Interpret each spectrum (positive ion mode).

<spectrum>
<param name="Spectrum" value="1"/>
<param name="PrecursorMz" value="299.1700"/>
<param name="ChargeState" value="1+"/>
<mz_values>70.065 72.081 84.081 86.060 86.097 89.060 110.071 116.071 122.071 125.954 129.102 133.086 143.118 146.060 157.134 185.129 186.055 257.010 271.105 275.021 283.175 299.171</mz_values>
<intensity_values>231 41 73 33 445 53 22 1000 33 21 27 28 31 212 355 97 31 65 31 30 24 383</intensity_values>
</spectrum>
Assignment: Best ion formula, uncertain: C13H23N4O4+. The call may need more than this one scan. Elutes at 1.7 min.
Peak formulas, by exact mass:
- 299.171 precursor
- 185.129 C9H17N2O2+
- 157.134 C8H17N2O+
- 146.060 C9H8NO+
- 116.071 C5H10NO2+
- 89.060 C4H9O2+
- 86.097 C5H12N+
- 84.081 C5H10N+
- 72.081 C4H10N+
- 70.065 C4H8N+

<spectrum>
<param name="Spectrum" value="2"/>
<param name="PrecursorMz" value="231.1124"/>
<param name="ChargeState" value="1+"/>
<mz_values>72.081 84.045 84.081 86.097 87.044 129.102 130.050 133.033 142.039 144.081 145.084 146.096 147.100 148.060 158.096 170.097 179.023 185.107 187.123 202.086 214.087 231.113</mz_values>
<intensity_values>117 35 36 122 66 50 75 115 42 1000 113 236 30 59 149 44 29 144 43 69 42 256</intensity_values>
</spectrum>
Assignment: Tentatively Tetrahydroharman-3-carboxylic acid, CC1NC(C(=O)O)Cc2c1[nH]c1ccccc21 or a related isomer (C13H14N2O2, [M+H]+). Elutes at 1.7 min.
Candidates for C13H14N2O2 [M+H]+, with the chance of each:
- 0.45 Tetrahydroharman-3-carboxylic acid, CC1NC(C(=O)O)Cc2c1[nH]c1ccccc21
- 0.04 CC1c2c([nH]c3ccccc23)CNC1C(=O)O
- 0.51 none of these
Peak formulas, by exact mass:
- 231.113 precursor
- 214.087 C13H12NO2+ (loss of NH3)
- 202.086 C12H12NO2+ (loss of CH3N)
- 187.123 C12H15N2+ (loss of CO2)
- 185.107 C12H13N2+ (loss of CH2O2)
- 170.097 C12H12N+ (loss of CH3NO2)
- 158.096 C11H12N+ (loss of C2H3NO2)
- 146.096 C10H12N+ (loss of C3H3NO2)
- 144.081 C10H10N+ (loss of C3H5NO2)
- 87.044 C4H7O2+
- 72.081 C4H10N+

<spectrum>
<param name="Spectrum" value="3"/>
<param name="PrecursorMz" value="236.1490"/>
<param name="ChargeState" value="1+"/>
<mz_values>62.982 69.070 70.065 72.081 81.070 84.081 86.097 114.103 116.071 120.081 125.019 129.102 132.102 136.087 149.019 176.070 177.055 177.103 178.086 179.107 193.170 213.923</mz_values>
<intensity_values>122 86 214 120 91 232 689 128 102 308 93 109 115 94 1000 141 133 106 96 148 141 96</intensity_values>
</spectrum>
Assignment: Best ion formula, uncertain: C10H22NO5+. Another ion of the same compound would help confirm this. Elutes at 1.7 min.
Peak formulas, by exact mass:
- 132.102 C6H14NO2+
- 120.081 C8H10N+
- 116.071 C5H10NO2+
- 86.097 C5H12N+
- 84.081 C5H10N+
- 81.070 C6H9+
- 72.081 C4H10N+
- 70.065 C4H8N+
- 69.070 C5H9+

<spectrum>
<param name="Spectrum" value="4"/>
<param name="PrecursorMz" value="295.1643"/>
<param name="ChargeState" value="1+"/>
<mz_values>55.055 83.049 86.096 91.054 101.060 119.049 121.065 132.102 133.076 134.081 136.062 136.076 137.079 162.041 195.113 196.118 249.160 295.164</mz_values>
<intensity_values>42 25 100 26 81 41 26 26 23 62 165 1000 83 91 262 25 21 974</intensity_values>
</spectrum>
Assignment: [M+H]+ of C15H22N2O4; probably H-Tyr-Leu-OH, CC(C)CC(NC(=O)C(N)Cc1ccc(O)cc1)C(=O)O or a near isomer. Likely class: Carboxylic acids and derivatives. Elutes at 1.7 min.
Candidates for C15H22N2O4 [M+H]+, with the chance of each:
- 0.15 H-Tyr-Ile-OH, CCC(C)C(NC(=O)C(N)Cc1ccc(O)cc1)C(=O)O
- 0.09 H-Tyr-Leu-OH, CC(C)CC(NC(=O)C(N)Cc1ccc(O)cc1)C(=O)O
- 0.76 none of these
Peak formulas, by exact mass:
- 295.164 precursor
- 195.113 C10H15N2O2+
- 136.076 C8H10NO+
- 136.062 C7H8N2O+•
- 134.081 C5H12NO3+
- 119.049 C8H7O+
- 101.060 C5H9O2+
- 86.096 C5H12N+
- 55.055 C4H7+

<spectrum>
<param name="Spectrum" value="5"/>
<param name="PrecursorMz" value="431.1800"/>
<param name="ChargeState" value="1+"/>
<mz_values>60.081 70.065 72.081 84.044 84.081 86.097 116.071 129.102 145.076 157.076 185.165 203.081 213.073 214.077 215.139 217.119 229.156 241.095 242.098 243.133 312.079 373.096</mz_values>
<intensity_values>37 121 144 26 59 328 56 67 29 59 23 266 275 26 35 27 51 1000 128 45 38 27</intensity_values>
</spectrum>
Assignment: By mass alone: 116.071 C5H10NO2+, 86.097 C5H12N+, 84.081 C5H10N+, 72.081 C4H10N+, 70.065 C4H8N+. Possible markers: 86.097 (leucine or isoleucine immonium). Candidate ion formulas, none certain: C22H27N2O7+ (score 0.14, explains 92%). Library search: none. Elutes at 1.7 min.

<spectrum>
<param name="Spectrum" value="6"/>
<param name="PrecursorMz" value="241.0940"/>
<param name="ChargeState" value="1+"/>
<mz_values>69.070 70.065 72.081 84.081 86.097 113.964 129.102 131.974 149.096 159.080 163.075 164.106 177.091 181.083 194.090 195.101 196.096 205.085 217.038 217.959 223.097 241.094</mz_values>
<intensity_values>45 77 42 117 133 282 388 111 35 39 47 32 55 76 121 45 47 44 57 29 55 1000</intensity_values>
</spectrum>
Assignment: Best ion formula, uncertain: C12H14N2NaO2+. Another ion of the same compound would help confirm this. Elutes at 1.7 min.

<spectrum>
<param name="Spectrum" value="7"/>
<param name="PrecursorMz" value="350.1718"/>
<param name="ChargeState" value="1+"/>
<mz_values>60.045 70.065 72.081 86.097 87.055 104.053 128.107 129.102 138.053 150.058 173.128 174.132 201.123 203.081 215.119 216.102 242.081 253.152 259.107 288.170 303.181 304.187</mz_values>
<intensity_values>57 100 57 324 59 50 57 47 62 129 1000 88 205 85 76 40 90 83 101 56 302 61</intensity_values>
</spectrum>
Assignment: Neutral losses: C3H9NO2 to 259.107. By mass alone: 87.055 C3H7N2O+, 86.097 C5H12N+, 72.081 C4H10N+, 70.065 C4H8N+, 60.045 C2H6NO+. Possible markers: 86.097 (leucine or isoleucine immonium). Formula: undetermined. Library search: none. Elutes at 1.7 min.

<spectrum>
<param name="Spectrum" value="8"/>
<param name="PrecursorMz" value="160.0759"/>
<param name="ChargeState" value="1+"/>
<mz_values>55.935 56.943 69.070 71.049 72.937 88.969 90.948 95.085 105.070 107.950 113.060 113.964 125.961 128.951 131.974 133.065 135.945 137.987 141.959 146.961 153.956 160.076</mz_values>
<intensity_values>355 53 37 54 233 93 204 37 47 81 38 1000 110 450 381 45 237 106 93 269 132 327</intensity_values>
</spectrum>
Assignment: Best ion formula, uncertain: C10H10NO+. Much of the strong signal is not assigned to this ion. Elutes at 1.7 min.

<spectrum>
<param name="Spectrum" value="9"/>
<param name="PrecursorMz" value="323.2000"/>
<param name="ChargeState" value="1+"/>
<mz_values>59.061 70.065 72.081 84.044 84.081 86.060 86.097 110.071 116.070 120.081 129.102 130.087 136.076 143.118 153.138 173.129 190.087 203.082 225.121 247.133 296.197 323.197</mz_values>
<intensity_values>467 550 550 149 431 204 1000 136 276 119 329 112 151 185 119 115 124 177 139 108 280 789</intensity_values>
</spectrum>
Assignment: By mass alone: 153.138 C9H17N2+, 120.081 C8H10N+, 116.070 C5H10NO2+, 86.097 C5H12N+, 86.060 C4H8NO+, 84.081 C5H10N+, 84.044 C4H6NO+, 72.081 C4H10N+, 70.065 C4H8N+, 59.061 C2H7N2+. Possible markers: 86.097 (leucine or isoleucine immonium), 84.081 (lysine or pipecolate immonium), 70.065 (proline immonium). Formula: undetermined. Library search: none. Elutes at 1.7 min.

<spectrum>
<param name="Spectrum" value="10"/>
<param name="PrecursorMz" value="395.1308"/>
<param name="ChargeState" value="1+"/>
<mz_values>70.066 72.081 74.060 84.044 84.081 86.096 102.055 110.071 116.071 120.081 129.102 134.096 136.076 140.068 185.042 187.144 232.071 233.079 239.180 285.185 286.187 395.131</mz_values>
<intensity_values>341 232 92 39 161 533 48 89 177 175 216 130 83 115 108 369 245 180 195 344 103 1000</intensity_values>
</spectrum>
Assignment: Neutral losses: C6H10O5 to 233.079. By mass alone: 134.096 C9H12N+, 120.081 C8H10N+, 116.071 C5H10NO2+, 102.055 C4H8NO2+, 86.096 C5H12N+, 84.081 C5H10N+, 84.044 C4H6NO+, 74.060 C3H8NO+, 72.081 C4H10N+, 70.066 C4H8N+. Possible markers: 120.081 (phenylalanine immonium), 86.096 (leucine or isoleucine immonium), 84.081 (lysine or pipecolate immonium). Formula: undetermined. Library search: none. Elutes at 1.7 min.

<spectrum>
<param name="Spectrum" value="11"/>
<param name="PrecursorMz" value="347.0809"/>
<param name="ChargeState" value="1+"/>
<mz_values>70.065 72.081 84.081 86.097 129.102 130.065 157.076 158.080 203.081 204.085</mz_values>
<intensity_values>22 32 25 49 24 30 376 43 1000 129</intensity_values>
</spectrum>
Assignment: Candidate ion formulas, none certain: C15H15N4O4S+ (score 0.60, explains 100%). If right, neutral C15H14N4O4S, [M+H]+. If C15H15N4O4S+: main product ions: 203.081 C11H11N2O2+, 157.076 C10H9N2+. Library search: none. Elutes at 1.7 min.

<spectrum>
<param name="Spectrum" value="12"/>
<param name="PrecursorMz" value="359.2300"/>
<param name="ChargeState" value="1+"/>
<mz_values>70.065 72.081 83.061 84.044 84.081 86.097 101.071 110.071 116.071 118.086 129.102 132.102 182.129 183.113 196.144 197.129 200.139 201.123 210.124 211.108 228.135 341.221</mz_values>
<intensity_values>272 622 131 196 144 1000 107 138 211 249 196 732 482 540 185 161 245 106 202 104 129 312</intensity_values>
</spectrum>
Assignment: Tentatively Gln-Val-Leu, CC(C)CC(NC(=O)C(NC(=O)C(N)CCC(N)=O)C(C)C)C(=O)O or a related isomer (C16H30N4O5, [M+H]+). Elutes at 1.7 min.
Candidates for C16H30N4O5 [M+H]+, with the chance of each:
- 0.33 Gln-Val-Leu, CC(C)CC(NC(=O)C(NC(=O)C(N)CCC(N)=O)C(C)C)C(=O)O
- 0.12 Gln-Val-Ile, CCC(C)C(NC(=O)C(NC(=O)C(N)CCC(N)=O)C(C)C)C(=O)O
- 0.55 none of these
Peak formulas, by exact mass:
- 228.135 C10H18N3O3+
- 211.108 C10H15N2O3+
- 210.124 C10H16N3O2+
- 201.123 C9H17N2O3+
- 200.139 C9H18N3O2+
- 197.129 C10H17N2O2+
- 196.144 C10H18N3O+
- 183.113 C9H15N2O2+
- 182.129 C9H16N3O+
- 132.102 C6H14NO2+
- 129.102 C6H13N2O+
- 118.086 C5H12NO2+
- 116.071 C5H10NO2+
- 110.071 C5H8N3+
- 101.071 C4H9N2O+
- 86.097 C5H12N+
- 84.081 C5H10N+
- 84.044 C4H6NO+
- 83.061 C4H7N2+
- 72.081 C4H10N+
- 70.065 C4H8N+

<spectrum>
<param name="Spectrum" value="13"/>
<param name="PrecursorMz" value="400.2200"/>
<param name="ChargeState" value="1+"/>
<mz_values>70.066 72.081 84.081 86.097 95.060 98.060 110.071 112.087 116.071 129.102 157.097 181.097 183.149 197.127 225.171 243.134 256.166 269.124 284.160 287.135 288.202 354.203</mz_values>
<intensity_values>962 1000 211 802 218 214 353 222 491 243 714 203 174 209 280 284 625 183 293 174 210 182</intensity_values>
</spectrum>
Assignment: By mass alone: 116.071 C5H10NO2+, 95.060 C5H7N2+, 86.097 C5H12N+, 84.081 C5H10N+, 72.081 C4H10N+, 70.066 C4H8N+. Possible markers: 86.097 (leucine or isoleucine immonium), 84.081 (lysine or pipecolate immonium), 70.066 (proline immonium). Formula: undetermined. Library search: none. Elutes at 1.7 min.

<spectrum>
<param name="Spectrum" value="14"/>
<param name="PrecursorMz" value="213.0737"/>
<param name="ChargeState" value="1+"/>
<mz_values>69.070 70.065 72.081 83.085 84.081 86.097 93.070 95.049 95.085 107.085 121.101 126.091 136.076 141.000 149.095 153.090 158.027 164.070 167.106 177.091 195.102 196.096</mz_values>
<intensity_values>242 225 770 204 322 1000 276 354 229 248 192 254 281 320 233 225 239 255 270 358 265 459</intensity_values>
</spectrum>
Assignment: By mass alone: 107.085 C8H11+, 95.085 C7H11+, 93.070 C7H9+, 83.085 C6H11+, 70.065 C4H8N+, 69.070 C5H9+. Possible markers: 70.065 (proline immonium). Formula: undetermined. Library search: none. Elutes at 1.7 min.

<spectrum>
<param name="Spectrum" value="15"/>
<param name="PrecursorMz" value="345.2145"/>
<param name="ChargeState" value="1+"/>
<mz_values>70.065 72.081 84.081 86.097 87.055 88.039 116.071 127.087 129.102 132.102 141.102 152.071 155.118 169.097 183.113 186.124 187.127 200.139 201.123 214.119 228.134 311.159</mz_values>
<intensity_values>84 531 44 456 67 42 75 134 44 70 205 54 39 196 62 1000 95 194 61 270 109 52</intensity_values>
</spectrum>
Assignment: Likely formula C15H28N4O5 ([M+H]+, ion C15H29N4O5+). A better scan would help confirm this. Elutes at 1.8 min.
Candidates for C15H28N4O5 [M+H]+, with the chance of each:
- 0.14 Val-Asn-Ile, CCC(C)C(NC(=O)C(CC(N)=O)NC(=O)C(N)C(C)C)C(=O)O
- 0.12 Val-Asn-Leu, CC(C)CC(NC(=O)C(CC(N)=O)NC(=O)C(N)C(C)C)C(=O)O
- 0.74 none of these
Peak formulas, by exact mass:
- 228.134 C10H18N3O3+
- 214.119 C9H16N3O3+
- 201.123 C9H17N2O3+
- 200.139 C9H18N3O2+
- 186.124 C8H16N3O2+
- 183.113 C9H15N2O2+
- 169.097 C8H13N2O2+
- 152.071 C8H10NO2+
- 141.102 C7H13N2O+
- 132.102 C6H14NO2+
- 129.102 C6H13N2O+
- 127.087 C6H11N2O+
- 116.071 C5H10NO2+
- 88.039 C3H6NO2+
- 87.055 C3H7N2O+
- 86.097 C5H12N+
- 84.081 C5H10N+
- 72.081 C4H10N+
- 70.065 C4H8N+

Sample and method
Sample origin: Rattus norvegicus
Instrument: Q Exactive
Material: feces
Project: ONR RatStudy
